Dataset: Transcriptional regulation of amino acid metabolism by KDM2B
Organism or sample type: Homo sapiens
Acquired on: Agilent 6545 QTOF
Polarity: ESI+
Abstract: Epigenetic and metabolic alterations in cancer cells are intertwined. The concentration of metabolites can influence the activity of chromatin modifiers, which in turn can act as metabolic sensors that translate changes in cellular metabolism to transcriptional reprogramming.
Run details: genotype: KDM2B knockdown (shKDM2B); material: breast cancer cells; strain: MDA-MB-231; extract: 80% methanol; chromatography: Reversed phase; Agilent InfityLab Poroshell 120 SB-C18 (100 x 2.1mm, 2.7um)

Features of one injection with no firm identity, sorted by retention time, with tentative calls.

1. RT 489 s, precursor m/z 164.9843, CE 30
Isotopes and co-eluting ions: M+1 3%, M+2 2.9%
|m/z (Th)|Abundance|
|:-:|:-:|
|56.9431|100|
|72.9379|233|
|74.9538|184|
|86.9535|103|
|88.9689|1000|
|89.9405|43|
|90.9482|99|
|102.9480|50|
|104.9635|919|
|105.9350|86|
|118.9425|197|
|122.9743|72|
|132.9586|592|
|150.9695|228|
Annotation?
Reads as inorganic or metal-containing ion. (p = 0.80)

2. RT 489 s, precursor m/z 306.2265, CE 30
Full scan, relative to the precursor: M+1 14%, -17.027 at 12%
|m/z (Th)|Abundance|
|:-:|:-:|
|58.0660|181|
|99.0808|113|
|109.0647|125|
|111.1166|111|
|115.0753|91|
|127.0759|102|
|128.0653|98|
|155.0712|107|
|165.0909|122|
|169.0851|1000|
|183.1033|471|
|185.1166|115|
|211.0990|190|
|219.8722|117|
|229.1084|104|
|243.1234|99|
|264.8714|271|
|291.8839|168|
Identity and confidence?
Small ions: 111.1166 C8H15+, 99.0808 C6H11O+, 58.0660 C3H8N+. Formula: undetermined. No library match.

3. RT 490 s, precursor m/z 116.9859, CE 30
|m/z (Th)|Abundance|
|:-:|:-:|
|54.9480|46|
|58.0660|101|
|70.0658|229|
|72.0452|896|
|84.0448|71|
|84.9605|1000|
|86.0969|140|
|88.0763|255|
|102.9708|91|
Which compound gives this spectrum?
Neutral losses: CH4O to 84.9605. Formula: undetermined. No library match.

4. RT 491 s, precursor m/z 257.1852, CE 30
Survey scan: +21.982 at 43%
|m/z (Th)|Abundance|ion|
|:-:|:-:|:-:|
|57.0709|143|C4H9+|
|58.0660|145|C3H8N+|
|73.0402|1000|C2H5N2O+|
|83.0862|230|C6H11+|
|93.0708|122|C7H9+|
|95.0863|271|C7H11+|
|97.0655|91|C6H9O+|
|109.1015|115|C8H13+|
|111.0444|100|C6H7O2+|
|115.0870|119|C5H11N2O+|
|120.0813|283|C8H10N+|
|139.0756|96|C8H11O2+|
|141.1026|100|C7H13N2O+|
|143.1175|221|C7H15N2O+|
|151.1491|465|C11H19+|
|162.8998|113||
|193.1239|140|C12H17O2+ (loss of CH8N2O)|
|194.1535|641||
|211.1808|555|C12H23N2O+ (loss of CH2O2)|
|221.1174|87||
|229.9296|281||
|257.1886|310|C13H25N2O3+ precursor|
Identity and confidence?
Likely formula C13H24N2O3 ([M+H]+, ion C13H25N2O3+). (p = 0.81)

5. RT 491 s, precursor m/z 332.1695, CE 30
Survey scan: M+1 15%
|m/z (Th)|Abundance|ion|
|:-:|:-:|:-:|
|57.0709|262|C4H9+|
|61.0112|172||
|75.0271|271||
|77.0064|247||
|88.0763|348||
|93.0376|341||
|95.0169|272||
|98.9846|256||
|101.0603|201|C5H9O2+|
|109.0647|215|C7H9O+|
|111.0444|189|C6H7O2+|
|117.0736|618||
|131.0882|398||
|135.0834|326||
|167.1066|787|C10H15O2+|
|169.0871|1000|C9H13O3+|
|191.1060|420||
|209.1178|580|C12H17O3+|
|219.1012|391||
|227.1281|306|C12H19O4+|
|237.1140|359|C13H17O4+ (loss of C2H9NO3)|
|255.1238|324|C13H19O5+ (loss of C2H7NO2)|
Annotation?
Best ion formula, uncertain: C15H26NO7+. (p = 0.63)

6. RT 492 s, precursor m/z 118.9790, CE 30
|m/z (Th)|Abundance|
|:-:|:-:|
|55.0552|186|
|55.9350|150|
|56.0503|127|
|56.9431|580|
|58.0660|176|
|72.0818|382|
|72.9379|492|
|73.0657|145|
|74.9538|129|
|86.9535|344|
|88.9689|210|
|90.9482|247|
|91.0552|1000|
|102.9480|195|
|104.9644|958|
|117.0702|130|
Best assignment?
Reads as inorganic or metal-containing ion. (p = 0.80)

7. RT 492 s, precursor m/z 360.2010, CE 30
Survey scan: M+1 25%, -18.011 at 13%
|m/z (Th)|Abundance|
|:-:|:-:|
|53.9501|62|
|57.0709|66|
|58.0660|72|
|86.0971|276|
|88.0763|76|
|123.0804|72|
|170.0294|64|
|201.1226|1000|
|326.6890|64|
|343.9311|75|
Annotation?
Best ion formula, uncertain: C17H30NO7+. A better scan would help confirm this.

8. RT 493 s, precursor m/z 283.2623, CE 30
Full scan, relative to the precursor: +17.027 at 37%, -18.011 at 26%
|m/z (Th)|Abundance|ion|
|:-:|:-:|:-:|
|55.0552|468|C4H7+|
|57.0709|1000|C4H9+|
|58.0664|483||
|61.0112|310||
|67.0552|335|C5H7+|
|69.0707|972|C5H9+|
|71.0863|946|C5H11+|
|81.0707|883|C6H9+|
|83.0862|856|C6H11+|
|85.1018|524|C6H13+|
|89.0605|959||
|95.0863|907|C7H11+|
|97.1018|649|C7H13+|
|109.1015|529|C8H13+|
|111.0811|384|C7H11O+|
|121.1011|740|C9H13+|
|135.1161|430||
|149.1320|352|C11H17+|
|236.8787|475||
|254.8882|517||
|255.8831|369||
|283.2636|801|C18H35O2+ precursor|
Which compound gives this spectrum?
Likely formula C18H34O2 ([M+H]+, ion C18H35O2+). (p = 0.85)
